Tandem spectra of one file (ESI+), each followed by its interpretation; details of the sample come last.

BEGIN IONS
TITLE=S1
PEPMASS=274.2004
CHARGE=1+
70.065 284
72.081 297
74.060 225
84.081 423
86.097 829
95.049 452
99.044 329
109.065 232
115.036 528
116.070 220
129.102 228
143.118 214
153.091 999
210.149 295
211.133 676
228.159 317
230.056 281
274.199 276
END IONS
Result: Best ion formula, uncertain: C14H28NO4+. (p = 0.53). Observed at 1.9 min.
Peak assignments: 70.065 C4H8N+; 72.081 C4H10N+; 74.060 C3H8NO+; 84.081 C5H10N+; 86.097 C5H12N+; 95.049 C6H7O+; 99.044 C5H7O2+; 109.065 C7H9O+; 116.070 C5H10NO2+; 210.149 C12H20NO2+ loss of C2H8O2; 211.133 C12H19O3+ loss of C2H9NO; 228.159 C12H22NO3+ loss of C2H6O; 274.199 precursor

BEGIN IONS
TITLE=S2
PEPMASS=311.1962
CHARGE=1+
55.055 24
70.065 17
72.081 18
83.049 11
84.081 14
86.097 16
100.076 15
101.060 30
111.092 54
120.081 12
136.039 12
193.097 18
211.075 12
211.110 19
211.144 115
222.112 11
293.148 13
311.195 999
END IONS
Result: Best ion formula, uncertain: C16H27N2O4+. This spectrum alone may not be enough to confirm it. (p = 0.61). Observed at 1.9 min.
Peak assignments: 55.055 C4H7+; 70.065 C4H8N+; 72.081 C4H10N+; 83.049 C5H7O+; 84.081 C5H10N+; 86.097 C5H12N+; 100.076 C5H10NO+; 101.060 C5H9O2+; 111.092 C6H11N2+; 120.081 C8H10N+; 136.039 C7H6NO2+; 193.097 C10H13N2O2+; 211.144 C11H19N2O2+; 222.112 C12H16NO3+ loss of C4H11NO; 311.195 precursor

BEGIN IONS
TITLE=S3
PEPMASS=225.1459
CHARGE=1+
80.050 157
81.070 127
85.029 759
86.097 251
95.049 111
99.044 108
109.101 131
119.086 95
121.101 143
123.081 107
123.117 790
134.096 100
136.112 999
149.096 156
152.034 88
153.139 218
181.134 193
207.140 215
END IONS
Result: Low-mass fragments fit 153.139 C9H17N2+, 86.097 C5H12N+. Possible markers: 86.097 (leucine or isoleucine immonium). No confident formula. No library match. Observed at 1.9 min.

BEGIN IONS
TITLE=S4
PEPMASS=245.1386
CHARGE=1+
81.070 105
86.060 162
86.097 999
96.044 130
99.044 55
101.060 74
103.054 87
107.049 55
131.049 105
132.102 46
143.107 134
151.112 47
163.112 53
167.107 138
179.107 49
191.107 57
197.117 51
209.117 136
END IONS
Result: Mass differences fit 2 H2O to 209.117. Low-mass fragments fit 86.097 C5H12N+, 86.060 C4H8NO+, 81.070 C6H9+. Possible markers: 86.097 (leucine or isoleucine immonium). No confident formula. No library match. Observed at 1.9 min.

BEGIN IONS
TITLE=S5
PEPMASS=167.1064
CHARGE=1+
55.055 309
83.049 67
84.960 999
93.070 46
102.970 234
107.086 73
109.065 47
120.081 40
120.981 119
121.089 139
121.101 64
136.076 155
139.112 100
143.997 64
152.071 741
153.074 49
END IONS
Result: Best ion formula, uncertain: C10H15O2+. Some main peaks are unassigned, so the spectrum may be mixed. Observed at 1.9 min.

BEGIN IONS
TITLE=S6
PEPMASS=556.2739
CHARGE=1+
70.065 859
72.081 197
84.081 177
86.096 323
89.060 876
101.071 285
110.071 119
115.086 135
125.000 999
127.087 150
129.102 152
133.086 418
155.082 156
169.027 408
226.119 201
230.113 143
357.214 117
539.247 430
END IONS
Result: Best ion formula, uncertain: C20H47NO14P+. Another ion of the same compound would help confirm this. (p = 0.85). Observed at 1.9 min.
Peak assignments: 89.060 C4H9O2+; 125.000 C2H6O4P+; 133.086 C6H13O3+; 169.027 C4H10O5P+; 226.119 C8H21NO4P+; 357.214 C15H33O9+; 539.247 C20H44O14P+ loss of NH3

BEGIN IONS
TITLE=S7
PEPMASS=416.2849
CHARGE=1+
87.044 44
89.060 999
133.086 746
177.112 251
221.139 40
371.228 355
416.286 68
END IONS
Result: Likely formula C18H38O9 ([M+NH4]+, ion C18H42NO9+). (p = 0.84). Observed at 1.9 min.
Ranked candidates for C18H38O9 [M+NH4]+: 3,6,9,12,15,18,21,24-octaoxahexacosan-1-ol, CCOCCOCCOCCOCCOCCOCCOCCOCCO: 41%; not listed: 59%
Peak assignments: 87.044 C4H7O2+; 89.060 C4H9O2+; 133.086 C6H13O3+; 177.112 C8H17O4+; 221.139 C10H21O5+; 371.228 C16H35O9+ loss of C2H7N; 416.286 precursor

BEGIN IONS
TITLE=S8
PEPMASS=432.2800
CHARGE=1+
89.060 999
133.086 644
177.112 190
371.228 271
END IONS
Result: [M+NH4]+ of C18H38O10, probably Nonaethylene glycol, OCCOCCOCCOCCOCCOCCOCCOCCOCCO. (p = 0.86). Observed at 1.9 min.
Ranked candidates for C18H38O10 [M+NH4]+: Nonaethylene glycol, OCCOCCOCCOCCOCCOCCOCCOCCOCCO: 86%; not listed: 14%
Peak assignments: 89.060 C4H9O2+ (piece *CCOCCO); 133.086 C6H13O3+ (piece *CCOCCOCCO); 177.112 C8H17O4+ (piece *CCOCCOCCOCCO); 371.228 C16H35O9+ (piece *OCCOCCOCCOCCOCCOCCOCCOCCO)

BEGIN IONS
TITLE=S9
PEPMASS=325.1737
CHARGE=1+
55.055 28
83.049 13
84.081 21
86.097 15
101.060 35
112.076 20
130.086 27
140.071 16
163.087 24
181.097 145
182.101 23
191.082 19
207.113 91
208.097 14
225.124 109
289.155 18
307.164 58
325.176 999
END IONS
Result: Best ion formula, uncertain: C16H25N2O5+. (p = 0.80). Observed at 2.0 min.
Peak assignments: 55.055 C4H7+; 83.049 C5H7O+; 84.081 C5H10N+; 86.097 C5H12N+; 101.060 C5H9O2+; 112.076 C6H10NO+; 130.086 C6H12NO2+; 140.071 C7H10NO2+; 163.087 C9H11N2O+; 181.097 C9H13N2O2+; 191.082 C10H11N2O2+; 207.113 C11H15N2O2+; 208.097 C11H14NO3+; 225.124 C11H17N2O3+; 289.155 C16H21N2O3+ loss of 2 H2O; 307.164 C16H23N2O4+ loss of H2O; 325.176 precursor

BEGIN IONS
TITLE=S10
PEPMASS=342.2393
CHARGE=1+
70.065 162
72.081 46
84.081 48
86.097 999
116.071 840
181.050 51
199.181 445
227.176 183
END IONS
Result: [M+H]+ of C17H31N3O4; a weak lead is Ile-Ile-Pro, CCC(C)C(N)C(=O)NC(C(=O)N1CCCC1C(=O)O)C(C)CC or something close to it. Class: Carboxylic acids and derivatives. (p = 0.53). Observed at 2.0 min.
Ranked candidates for C17H31N3O4 [M+H]+: Ile-Ile-Pro, CCC(C)C(N)C(=O)NC(C(=O)N1CCCC1C(=O)O)C(C)CC: 25%; Ile-Leu-Pro, CCC(C)C(N)C(=O)NC(CC(C)C)C(=O)N1CCCC1C(=O)O: 8%; Leu-Ile-Pro, CCC(C)C(NC(=O)C(N)CC(C)C)C(=O)N1CCCC1C(=O)O: 5%; Leu-Leu-Pro, CC(C)CC(N)C(=O)NC(CC(C)C)C(=O)N1CCCC1C(=O)O: 5%; not listed: 57%
Peak assignments: 70.065 C4H8N+; 72.081 C4H10N+; 84.081 C5H10N+; 86.097 C5H12N+; 116.071 C5H10NO2+; 181.050 C9H9O4+; 199.181 C11H23N2O+; 227.176 C12H23N2O2+

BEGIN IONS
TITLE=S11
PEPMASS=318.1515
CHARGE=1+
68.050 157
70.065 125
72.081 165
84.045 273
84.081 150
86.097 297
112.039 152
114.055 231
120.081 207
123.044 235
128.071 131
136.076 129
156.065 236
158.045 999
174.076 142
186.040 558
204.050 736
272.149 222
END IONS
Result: Best ion formula, uncertain: C14H24NO7+. (p = 0.71). Observed at 2.0 min.
Peak assignments: 68.050 C4H6N+; 70.065 C4H8N+; 72.081 C4H10N+; 84.045 C4H6NO+; 84.081 C5H10N+; 86.097 C5H12N+; 112.039 C5H6NO2+; 114.055 C5H8NO2+; 120.081 C8H10N+; 123.044 C7H7O2+; 128.071 C6H10NO2+; 136.076 C8H10NO+; 156.065 C7H10NO3+; 158.045 C6H8NO4+; 174.076 C7H12NO4+; 186.040 C7H8NO5+; 204.050 C7H10NO6+; 272.149 C13H22NO5+ loss of CH2O2

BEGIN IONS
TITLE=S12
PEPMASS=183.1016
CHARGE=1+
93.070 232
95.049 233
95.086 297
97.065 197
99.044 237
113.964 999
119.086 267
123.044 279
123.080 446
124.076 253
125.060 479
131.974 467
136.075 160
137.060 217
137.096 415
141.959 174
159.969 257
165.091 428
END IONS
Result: Ion formula C10H15O3+; adduct and structure open. (p = 0.99). Observed at 2.0 min.
Peak assignments: 93.070 C7H9+ loss of C3H6O3; 95.049 C6H7O+ loss of C4H8O2; 95.086 C7H11+ loss of C3H4O3; 97.065 C6H9O+ loss of C4H6O2; 99.044 C5H7O2+ loss of C5H8O; 119.086 C9H11+ loss of CH2O2 + H2O; 123.044 C7H7O2+ loss of C3H8O; 123.080 C8H11O+ loss of C2H4O2; 125.060 C7H9O2+ loss of C3H6O; 137.060 C8H9O2+ loss of C2H6O; 137.096 C9H13O+ loss of CH2O2; 165.091 C10H13O2+ loss of H2O

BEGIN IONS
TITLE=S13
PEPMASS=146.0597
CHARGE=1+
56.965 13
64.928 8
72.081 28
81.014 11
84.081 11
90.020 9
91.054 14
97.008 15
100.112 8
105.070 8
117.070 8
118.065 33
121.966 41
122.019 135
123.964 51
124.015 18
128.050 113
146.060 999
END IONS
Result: Best ion formula, uncertain: C9H8NO+. Observed at 2.0 min.

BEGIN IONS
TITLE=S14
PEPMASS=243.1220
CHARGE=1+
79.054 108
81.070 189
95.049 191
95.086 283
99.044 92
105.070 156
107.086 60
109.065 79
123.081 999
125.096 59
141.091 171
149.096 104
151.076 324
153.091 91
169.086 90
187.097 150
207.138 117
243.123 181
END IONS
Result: Likely formula C12H18O5 ([M+H]+, ion C12H19O5+). (p = 0.85). Observed at 2.0 min.
Peak assignments: 79.054 C6H7+; 81.070 C6H9+; 95.049 C6H7O+; 95.086 C7H11+; 99.044 C5H7O2+; 105.070 C8H9+; 107.086 C8H11+; 109.065 C7H9O+; 123.081 C8H11O+; 125.096 C8H13O+; 141.091 C8H13O2+; 149.096 C10H13O+ loss of C2H6O4; 151.076 C9H11O2+ loss of C3H8O3; 153.091 C9H13O2+ loss of C3H6O3; 169.086 C9H13O3+ loss of C3H6O2; 187.097 C9H15O4+ loss of C3H4O; 243.123 precursor

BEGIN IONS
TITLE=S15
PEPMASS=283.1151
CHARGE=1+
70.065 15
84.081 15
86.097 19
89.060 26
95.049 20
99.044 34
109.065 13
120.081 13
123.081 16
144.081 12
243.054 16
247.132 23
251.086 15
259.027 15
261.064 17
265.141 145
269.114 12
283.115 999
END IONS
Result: Low-mass fragments fit 144.081 C10H10N+, 120.081 C8H10N+, 89.060 C4H9O2+, 86.097 C5H12N+, 84.081 C5H10N+, 70.065 C4H8N+. Possible markers: 89.060 (polyethylene glycol unit). No confident formula. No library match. Observed at 2.0 min.

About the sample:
Species: Homo sapiens
Mass spectrometer: Q Exactive
Extract: ethanol-water (9:1)
Clinical group: healthy
Method: C18 positive ESI, Q Exactive
Material: feces
Data set: Amerindians UrbanizationGradient
